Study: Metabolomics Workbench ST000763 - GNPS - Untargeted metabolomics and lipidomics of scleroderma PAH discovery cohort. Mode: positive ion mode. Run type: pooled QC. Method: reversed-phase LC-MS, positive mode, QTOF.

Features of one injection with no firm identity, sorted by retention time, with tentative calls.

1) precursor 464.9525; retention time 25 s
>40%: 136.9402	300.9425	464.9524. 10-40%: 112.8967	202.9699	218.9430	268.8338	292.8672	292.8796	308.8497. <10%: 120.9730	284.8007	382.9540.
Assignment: Reads as inorganic or metal-containing ion.

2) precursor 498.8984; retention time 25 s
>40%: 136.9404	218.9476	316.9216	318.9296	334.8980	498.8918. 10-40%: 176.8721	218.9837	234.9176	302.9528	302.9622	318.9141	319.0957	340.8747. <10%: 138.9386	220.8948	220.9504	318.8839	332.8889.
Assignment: Reads as inorganic or metal-containing ion. This scan alone may not settle the call.

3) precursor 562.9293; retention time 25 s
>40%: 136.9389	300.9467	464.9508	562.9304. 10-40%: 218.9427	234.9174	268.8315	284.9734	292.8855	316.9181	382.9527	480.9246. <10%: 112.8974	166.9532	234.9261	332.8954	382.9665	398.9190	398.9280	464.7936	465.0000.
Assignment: Reads as inorganic or metal-containing ion.

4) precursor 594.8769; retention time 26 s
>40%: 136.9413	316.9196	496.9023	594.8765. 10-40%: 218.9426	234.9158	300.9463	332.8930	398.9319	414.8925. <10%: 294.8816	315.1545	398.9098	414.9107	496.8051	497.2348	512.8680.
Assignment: Reads as inorganic or metal-containing ion.

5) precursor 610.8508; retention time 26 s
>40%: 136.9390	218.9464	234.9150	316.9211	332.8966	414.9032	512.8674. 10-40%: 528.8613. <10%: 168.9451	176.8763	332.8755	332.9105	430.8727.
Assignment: Reads as inorganic or metal-containing ion.

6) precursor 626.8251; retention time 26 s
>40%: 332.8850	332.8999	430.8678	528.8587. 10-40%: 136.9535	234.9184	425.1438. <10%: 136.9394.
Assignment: Reads as inorganic or metal-containing ion.

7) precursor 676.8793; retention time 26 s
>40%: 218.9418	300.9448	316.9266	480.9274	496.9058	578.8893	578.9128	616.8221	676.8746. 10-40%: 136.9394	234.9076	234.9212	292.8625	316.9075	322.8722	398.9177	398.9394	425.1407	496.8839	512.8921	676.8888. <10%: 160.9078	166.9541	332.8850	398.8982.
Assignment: Reads as inorganic or metal-containing ion. This scan alone may not settle the call.

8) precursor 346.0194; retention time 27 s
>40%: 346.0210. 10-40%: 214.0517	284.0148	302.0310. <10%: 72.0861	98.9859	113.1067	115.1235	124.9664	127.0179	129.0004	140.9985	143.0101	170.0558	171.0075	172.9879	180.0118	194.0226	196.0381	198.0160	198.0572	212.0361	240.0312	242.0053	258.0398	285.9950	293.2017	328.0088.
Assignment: Reads as metal adduct ion.

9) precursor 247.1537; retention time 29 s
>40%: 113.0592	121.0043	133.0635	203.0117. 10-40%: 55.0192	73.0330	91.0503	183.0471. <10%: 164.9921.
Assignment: Composition C12H23O5+; not identified further. This scan alone may not settle the call.

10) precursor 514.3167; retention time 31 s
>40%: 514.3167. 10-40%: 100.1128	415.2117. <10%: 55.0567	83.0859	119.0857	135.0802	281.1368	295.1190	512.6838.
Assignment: Formula candidates: C30H44NO6+, score 0.64. Assuming C30H44NO6+: assigned ions: 415.2117 C24H31O6+, 100.1128 C6H14N+.

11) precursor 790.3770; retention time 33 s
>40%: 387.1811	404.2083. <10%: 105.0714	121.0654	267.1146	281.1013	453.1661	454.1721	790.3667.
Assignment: Ion formula probably C44H56NO12+. Another ion of the same compound would help confirm this.

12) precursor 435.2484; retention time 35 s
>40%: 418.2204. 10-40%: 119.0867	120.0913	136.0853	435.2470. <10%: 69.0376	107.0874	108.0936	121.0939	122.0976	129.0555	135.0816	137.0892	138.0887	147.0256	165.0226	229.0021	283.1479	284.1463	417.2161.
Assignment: Fragments with one fitting formula: 135.0816 C9H11O+, 119.0867 C9H11+.

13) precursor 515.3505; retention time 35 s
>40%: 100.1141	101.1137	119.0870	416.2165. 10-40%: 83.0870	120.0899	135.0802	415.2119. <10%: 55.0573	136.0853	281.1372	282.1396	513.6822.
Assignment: Fragments with one fitting formula: 119.0870 C9H11+, 83.0870 C6H11+.

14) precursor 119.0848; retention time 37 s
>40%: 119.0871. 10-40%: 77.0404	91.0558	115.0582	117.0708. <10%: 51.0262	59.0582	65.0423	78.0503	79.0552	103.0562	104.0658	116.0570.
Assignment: Ion formula probably C9H11+. May be an in-source fragment.

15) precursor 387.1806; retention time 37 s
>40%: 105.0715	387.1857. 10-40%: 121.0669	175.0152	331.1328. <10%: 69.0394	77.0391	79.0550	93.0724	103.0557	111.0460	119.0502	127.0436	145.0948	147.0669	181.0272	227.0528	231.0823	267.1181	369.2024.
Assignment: Fragments with one fitting formula: 79.0550 C6H7+, 77.0391 C6H5+.

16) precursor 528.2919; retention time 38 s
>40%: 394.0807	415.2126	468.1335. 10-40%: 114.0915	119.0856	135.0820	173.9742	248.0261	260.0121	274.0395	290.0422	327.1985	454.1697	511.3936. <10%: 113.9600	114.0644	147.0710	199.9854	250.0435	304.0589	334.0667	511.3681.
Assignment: Fragments with one fitting formula: 135.0820 C9H11O+, 119.0856 C9H11+.

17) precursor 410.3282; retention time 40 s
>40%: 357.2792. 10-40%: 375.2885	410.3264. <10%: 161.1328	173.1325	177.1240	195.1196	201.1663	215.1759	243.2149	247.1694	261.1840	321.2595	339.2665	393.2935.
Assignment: Peaks explained: 375.2885 C24H39O3+, 357.2792 C24H37O2+, 321.2595 C24H33+. Likely Deoxycholic acid, CC(CCC(=O)O)C1CCC2C3CCC4CC(O)CCC4(C)C3CC(O)C12C or a close isomer (C24H40O4, [M+NH4]+). Class: Steroids and steroid derivatives.
Ranked candidates for C24H40O4 [M+NH4]+: Deoxycholic acid, CC(CCC(=O)O)C1CCC2C3CCC4CC(O)CCC4(C)C3CC(O)C12C (0.37) | ChenoDeoxyCholic acid, CC(CCC(=O)O)C1CCC2C3C(O)CC4CC(O)CCC4(C)C3CCC12C (0.08) | Hyodeoxycholic acid, CC(CCC(=O)O)C1CCC2C3CC(O)C4CC(O)CCC4(C)C3CCC12C (0.08) | CC(CCC(=O)O)C1CCC2C3CCC4CC(O)CCC4(C)C3C(O)CC12C (0.05) | 1beta,3alpha-Dihydroxy-5beta-cholan-24-oic Acid, CC(CCC(=O)O)C1CCC2C3CCC4CC(O)CC(O)C4(C)C3CCC12C (0.04) | other (0.38)

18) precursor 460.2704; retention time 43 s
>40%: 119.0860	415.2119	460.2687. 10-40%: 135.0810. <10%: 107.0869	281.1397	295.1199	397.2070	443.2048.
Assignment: Fragments: 415.2119 C24H31O6+, 135.0810 C9H11O+, 119.0860 C9H11+. Ion formula probably C26H38NO6+.

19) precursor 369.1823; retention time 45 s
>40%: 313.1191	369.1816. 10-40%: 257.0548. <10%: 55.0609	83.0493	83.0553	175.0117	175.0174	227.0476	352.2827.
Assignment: Peaks explained: 313.1191 C17H17N2O4+, 227.0476 C12H7N2O3+, 83.0493 C5H7O+. Ion formula probably C21H25N2O4+.
